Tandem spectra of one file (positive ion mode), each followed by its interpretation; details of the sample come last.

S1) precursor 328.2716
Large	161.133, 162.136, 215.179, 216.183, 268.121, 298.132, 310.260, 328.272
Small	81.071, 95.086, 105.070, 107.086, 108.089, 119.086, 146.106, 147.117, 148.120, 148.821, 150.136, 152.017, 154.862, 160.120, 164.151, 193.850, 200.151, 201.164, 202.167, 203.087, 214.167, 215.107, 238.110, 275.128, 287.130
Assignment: Small ions: 161.133 C12H17+, 147.117 C11H15+, 119.086 C9H11+, 107.086 C8H11+, 105.070 C8H9+, 95.086 C7H11+, 81.071 C6H9+. Retention time: 4.7 min.

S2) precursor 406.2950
Large	147.117 [C11H15+], 325.253 [C23H33O+ loss of CH7NO3], 353.248 [C24H33O2+ loss of 2 H2O + NH3], 371.259 [C24H35O3+ loss of H2O + NH3], 389.269 [C24H37O4+ loss of NH3]
Small	55.055 [C4H7+], 61.067, 104.057, 114.871, 145.102 [C11H13+], 161.133 [C12H17+], 185.133 [C14H17+], 307.243 [C23H31+ loss of CH9NO4], 335.237
Assignment: Likely 3,12-Diketocholanic acid, CC(CCC(=O)O)C1CCC2C3CCC4CC(=O)CCC4(C)C3CC(=O)C12C (C24H36O4, [M+NH4]+). Likely class: Steroids and steroid derivatives. Confidence 0.72. Retention time: 4.7 min.
Structure candidates for C24H36O4 [M+NH4]+, most likely first: 3,12-Diketocholanic acid, CC(CCC(=O)O)C1CCC2C3CCC4CC(=O)CCC4(C)C3CC(=O)C12C (72%); 3,7-Diketocholanic acid, CC(CCC(=O)O)C1CCC2C3C(=O)CC4CC(=O)CCC4(C)C3CCC12C (5%); something else (23%)

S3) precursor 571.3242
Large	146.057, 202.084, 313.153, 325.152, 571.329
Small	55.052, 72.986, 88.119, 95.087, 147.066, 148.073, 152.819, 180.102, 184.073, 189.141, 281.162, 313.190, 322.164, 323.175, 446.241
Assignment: No annotation. Retention time: 4.7 min.

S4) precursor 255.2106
Large	145.101 [C11H13+ loss of C8H14], 173.133 [C13H17+ loss of C6H10], 232.123, 255.211 [precursor]
Small	55.055 [C4H7+], 67.055 [C5H7+ loss of C14H20], 69.071 [C5H9+ loss of C14H18], 81.070 [C6H9+ loss of C13H18], 83.086 [C6H11+ loss of C13H16], 93.070 [C7H9+ loss of C12H18], 95.086 [C7H11+ loss of C12H16], 105.070 [C8H9+ loss of C11H18], 107.086 [C8H11+ loss of C11H16], 109.101 [C8H13+ loss of C11H14], 113.964, 119.086 [C9H11+ loss of C10H16], 121.065, 121.101 [C9H13+ loss of C10H14], 131.086 [C10H11+ loss of C9H16], 133.101 [C10H13+ loss of C9H14], 135.080, 143.085 [C11H11+ loss of C8H16], 147.117 [C11H15+ loss of C8H12], 149.134 [C11H17+ loss of C8H10], 157.101 [C12H13+ loss of C7H14], 159.117 [C12H15+ loss of C7H12], 161.133 [C12H17+ loss of C7H10], 171.117 [C13H15+ loss of C6H12], 185.133 [C14H17+ loss of C5H10], 187.148 [C14H19+ loss of C5H8], 199.148 [C15H19+ loss of C4H8], 201.126, 213.165 [C16H21+ loss of C3H6], 219.138, 223.119, 229.075
Assignment: Tentative composition C19H27+. Possibly formed in the source. Confidence 0.78. Retention time: 4.7 min.

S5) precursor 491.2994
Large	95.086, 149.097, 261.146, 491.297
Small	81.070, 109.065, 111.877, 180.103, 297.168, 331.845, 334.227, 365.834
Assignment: Small ions: 149.097 C10H13O+, 109.065 C7H9O+, 95.086 C7H11+, 81.070 C6H9+. Retention time: 4.7 min.

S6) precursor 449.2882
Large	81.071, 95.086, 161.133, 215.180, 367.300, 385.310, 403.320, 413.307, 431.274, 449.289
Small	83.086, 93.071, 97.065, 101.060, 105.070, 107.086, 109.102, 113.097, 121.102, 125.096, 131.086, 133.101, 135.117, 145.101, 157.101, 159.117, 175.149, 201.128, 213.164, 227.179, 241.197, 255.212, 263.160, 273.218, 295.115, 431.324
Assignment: Small ions: 161.133 C12H17+, 159.117 C12H15+, 135.117 C10H15+, 131.086 C10H11+, 125.096 C8H13O+, 121.102 C9H13+, 113.097 C7H13O+, 109.102 C8H13+, 107.086 C8H11+, 105.070 C8H9+, 101.060 C5H9O2+, 97.065 C6H9O+, 95.086 C7H11+, 93.071 C7H9+, 83.086 C6H11+, 81.071 C6H9+. Retention time: 4.8 min.

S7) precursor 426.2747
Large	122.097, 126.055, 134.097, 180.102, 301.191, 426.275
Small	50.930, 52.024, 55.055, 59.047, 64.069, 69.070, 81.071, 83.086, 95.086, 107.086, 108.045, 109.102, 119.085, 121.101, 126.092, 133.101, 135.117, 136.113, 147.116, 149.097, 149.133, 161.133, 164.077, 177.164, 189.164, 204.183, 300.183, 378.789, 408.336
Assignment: Small ions: 161.133 C12H17+, 149.133 C11H17+, 149.097 C10H13O+, 136.113 C9H14N+, 135.117 C10H15+, 134.097 C9H12N+, 133.101 C10H13+, 126.092 C7H12NO+, 126.055 C6H8NO2+, 122.097 C8H12N+, 121.101 C9H13+, 109.102 C8H13+, 108.045 C6H6NO+, 107.086 C8H11+, 95.086 C7H11+, 83.086 C6H11+, 55.055 C4H7+. Candidate ion formulas, none certain: C25H36N3O3+ 0.48. Retention time: 4.9 min.

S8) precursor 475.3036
Large	53.898, 55.055 [C4H7+], 67.055 [C5H7+], 81.070 [C6H9+], 82.946, 105.070 [C8H9+], 107.085 [C8H11+], 109.101 [C8H13+], 125.159, 149.096 [C10H13O+], 179.068 [C8H12NaO3+], 237.903, 457.292
Assignment: Tentative composition C26H44NaO6+. Confidence 0.73. Retention time: 4.9 min.

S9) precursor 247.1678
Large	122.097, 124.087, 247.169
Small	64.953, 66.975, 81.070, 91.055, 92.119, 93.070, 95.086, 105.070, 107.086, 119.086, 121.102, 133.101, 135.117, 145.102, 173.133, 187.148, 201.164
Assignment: Tentative composition C16H23O2+. Retention time: 5.2 min.

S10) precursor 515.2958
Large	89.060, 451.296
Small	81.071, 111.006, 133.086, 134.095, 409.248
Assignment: Small ions: 133.086 C6H13O3+, 89.060 C4H9O2+, 81.071 C6H9+. Often a marker: 89.060 (polyethylene glycol unit); isomers are possible. Retention time: 5.2 min.

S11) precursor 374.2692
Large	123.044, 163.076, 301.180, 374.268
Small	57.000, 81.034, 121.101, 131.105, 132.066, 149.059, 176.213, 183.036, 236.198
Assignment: Candidate ion formulas, none certain: C23H36NO3+ 0.86. If right, neutral C23H35NO3, [M+H]+. If C23H36NO3+: fragments: 301.180 C19H25O3+, 163.076 C10H11O2+, 132.066 C5H10NO3+, 123.044 C7H7O2+, 121.101 C9H13+, 81.034 C5H5O+. Retention time: 5.3 min.

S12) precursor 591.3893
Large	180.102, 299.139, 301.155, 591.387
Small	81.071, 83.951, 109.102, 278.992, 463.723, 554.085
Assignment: Small ions: 109.102 C8H13+, 81.071 C6H9+. Retention time: 5.3 min.

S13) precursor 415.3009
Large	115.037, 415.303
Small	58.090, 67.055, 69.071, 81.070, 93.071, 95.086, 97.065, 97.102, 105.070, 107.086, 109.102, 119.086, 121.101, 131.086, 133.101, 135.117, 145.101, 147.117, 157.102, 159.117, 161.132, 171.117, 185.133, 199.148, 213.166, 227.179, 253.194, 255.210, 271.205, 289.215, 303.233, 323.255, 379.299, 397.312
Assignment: Small ions: 171.117 C13H15+, 159.117 C12H15+, 157.102 C12H13+, 147.117 C11H15+, 145.101 C11H13+, 135.117 C10H15+, 133.101 C10H13+, 131.086 C10H11+, 121.101 C9H13+, 119.086 C9H11+, 109.102 C8H13+, 107.086 C8H11+, 105.070 C8H9+, 97.102 C7H13+, 97.065 C6H9O+, 95.086 C7H11+, 93.071 C7H9+, 81.070 C6H9+, 67.055 C5H7+. Retention time: 5.3 min.

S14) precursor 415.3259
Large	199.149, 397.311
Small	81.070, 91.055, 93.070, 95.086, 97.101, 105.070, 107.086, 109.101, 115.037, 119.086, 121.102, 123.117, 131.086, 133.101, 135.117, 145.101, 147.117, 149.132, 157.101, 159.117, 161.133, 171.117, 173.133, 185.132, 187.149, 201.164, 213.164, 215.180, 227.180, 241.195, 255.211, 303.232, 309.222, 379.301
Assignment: Small ions: 173.133 C13H17+, 161.133 C12H17+, 159.117 C12H15+, 145.101 C11H13+, 135.117 C10H15+, 133.101 C10H13+, 131.086 C10H11+, 121.102 C9H13+, 119.086 C9H11+, 109.101 C8H13+, 107.086 C8H11+, 105.070 C8H9+, 97.101 C7H13+, 95.086 C7H11+, 93.070 C7H9+, 81.070 C6H9+. Retention time: 5.4 min.

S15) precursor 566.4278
Large	86.097 [C5H12N+], 199.180 [C11H23N2O+], 227.176 [C12H23N2O2+], 267.246, 340.259
Small	57.031, 120.089, 138.930, 408.324 [C23H42N3O3+ loss of C7H14N2O2], 453.346 [C24H45N4O4+ loss of C6H11NO]
Assignment: [M+H]+ of C30H55N5O5; a weak lead is Viscumamide, CCC(C)C1NC(=O)C(CC(C)C)NC(=O)C(C(C)CC)NC(=O)C(CC(C)C)NC(=O)C(CC(C)C)NC1=O or something close to it. Likely class: Carboxylic acids and derivatives. Confidence 0.51. Retention time: 5.4 min.
Structure candidates for C30H55N5O5 [M+H]+, most likely first: CC(C)CC1NC(=O)C(CC(C)C)NC(=O)C(CC(C)C)NC(=O)C(CC(C)C)NC(=O)C(CC(C)C)NC1=O (19%); Viscumamide, CCC(C)C1NC(=O)C(CC(C)C)NC(=O)C(C(C)CC)NC(=O)C(CC(C)C)NC(=O)C(CC(C)C)NC1=O (13%); Clavatustide C, CCC(C)C1NC(=O)C(CC(C)C)NC(=O)C(CC(C)C)NC(=O)C(CC(C)C)NC(=O)C(C(C)CC)NC1=O (7%); Cyclo-(L-Ile-Leu-Leu-Leu-Leu), CCC(C)C1NC(=O)C(CC(C)C)NC(=O)C(CC(C)C)NC(=O)C(CC(C)C)NC(=O)C(CC(C)C)NC1=O (7%); something else (54%)

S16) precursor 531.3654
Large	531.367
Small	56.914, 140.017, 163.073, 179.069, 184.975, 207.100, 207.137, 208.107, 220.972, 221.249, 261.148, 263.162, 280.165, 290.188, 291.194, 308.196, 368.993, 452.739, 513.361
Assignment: Tentative composition C30H52NaO6+. Retention time: 5.6 min.

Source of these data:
Sample origin: Homo sapiens
Instrument: Q Exactive
Clinical group: rheumatoid arthritis
Material: feces
Treatment: anti-inflammatory diet
Extract: methanol-water (1:1)
Method: C18 reverse phase, ESI positive, Q Exactive
Time: visit T1
Title: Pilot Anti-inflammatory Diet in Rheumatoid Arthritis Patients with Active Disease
